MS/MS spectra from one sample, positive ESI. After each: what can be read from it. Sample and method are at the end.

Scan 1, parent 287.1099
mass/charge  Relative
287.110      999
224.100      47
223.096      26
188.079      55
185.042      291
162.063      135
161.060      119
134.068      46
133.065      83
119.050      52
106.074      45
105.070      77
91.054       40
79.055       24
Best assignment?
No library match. No formula scored well. By mass alone: 105.070 C8H9+, 91.054 C7H7+, 79.055 C6H7+. Collision energy 27.5.

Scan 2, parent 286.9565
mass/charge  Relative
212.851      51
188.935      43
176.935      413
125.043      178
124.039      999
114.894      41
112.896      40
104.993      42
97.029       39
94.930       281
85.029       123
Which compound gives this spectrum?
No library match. No formula scored well. By mass alone: 85.029 C4H5O2+. Collision energy 27.5.

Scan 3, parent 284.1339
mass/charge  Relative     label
249.097      419          C10H17O7+
163.060      91           C6H11O5+
147.065      501          C6H11O4+
145.049      198          C6H9O4+
129.054      281          C6H9O3+
127.039      671          C6H7O3+
105.055      253          C4H9O3+
103.039      999          C4H7O3+
99.044       517          C5H7O2+
87.045       837          C4H7O2+
85.029       535          C4H5O2+
81.034       112          C5H5O+
69.034       674          C4H5O+
61.029       122          C2H5O2+
What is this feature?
Tentative composition C10H22NO8+. Collision energy 27.5.

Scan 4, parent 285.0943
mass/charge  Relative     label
285.094      999          C11H18NaO7+ precursor
185.042      375          C6H10NaO5+
163.039      67           C9H7O3+
151.039      315          C8H7O3+
149.060      81           C9H9O2+
123.042      120          C5H8NaO2+
116.986      25
98.975       63
97.029       25           C5H5O2+
85.029       57           C4H5O2+
73.029       25           C3H5O2+
71.086       26           C5H11+
69.034       36           C4H5O+
57.071       76           C4H9+
Which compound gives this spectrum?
Tentative composition C11H18NaO7+. Collision energy 27.5.

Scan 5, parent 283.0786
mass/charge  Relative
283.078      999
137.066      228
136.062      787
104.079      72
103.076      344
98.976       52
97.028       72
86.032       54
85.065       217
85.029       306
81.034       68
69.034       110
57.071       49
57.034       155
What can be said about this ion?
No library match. Candidate ion formulas, none certain: C9H11N6O5+ 0.55. Top candidate: [M+H]+ of C9H10N6O5. If C9H11N6O5+: peaks explained: 136.062 C5H6N5+, 97.028 C5H5O2+, 85.065 C5H9O+, 85.029 C4H5O2+, 81.034 C5H5O+, 69.034 C4H5O+, 57.034 C3H5O+. Collision energy 27.5.

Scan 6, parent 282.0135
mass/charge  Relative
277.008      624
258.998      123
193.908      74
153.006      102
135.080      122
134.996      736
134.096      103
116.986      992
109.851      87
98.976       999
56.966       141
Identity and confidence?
Reads as calcium adduct ion (CaC6H12NO9+). Collision energy 27.5.

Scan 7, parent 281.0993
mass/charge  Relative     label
281.098      65           C10H13N6O4+ precursor
162.041      523          C6H4N5O+
137.045      42           C5H5N4O+
136.062      999          C5H6N5+
120.081      104
120.066      36
119.035      56           C5H3N4+
83.086       53           C6H11+
55.055       44           C4H7+
Annotation?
[M+H]+ of C10H12N6O4; best candidate, uncertain: 3-hydroxy-2-(7H-purin-6-ylcarbamoylamino)butanoic acid, CC(O)C(NC(=O)Nc1ncnc2nc[nH]c12)C(=O)O. Collision energy 27.5.
Chance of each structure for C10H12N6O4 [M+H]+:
  3-hydroxy-2-(7H-purin-6-ylcarbamoylamino)butanoic acid, CC(O)C(NC(=O)Nc1ncnc2nc[nH]c12)C(=O)O (64%)
  not listed (36%)

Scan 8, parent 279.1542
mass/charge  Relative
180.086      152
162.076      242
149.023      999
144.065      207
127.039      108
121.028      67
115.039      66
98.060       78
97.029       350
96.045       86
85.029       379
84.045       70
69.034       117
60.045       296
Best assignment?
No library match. No formula scored well. By mass alone: 144.065 C6H10NO3+, 115.039 C5H7O3+, 98.060 C5H8NO+, 96.045 C5H6NO+, 85.029 C4H5O2+, 84.045 C4H6NO+. Collision energy 27.5.

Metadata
Species named by the depositors: Alsophila spinulosa
Acquired on: Q Exactive
Study: Reference metabolome of Alsophila spinulosa, several tissues, redundant spectra removed
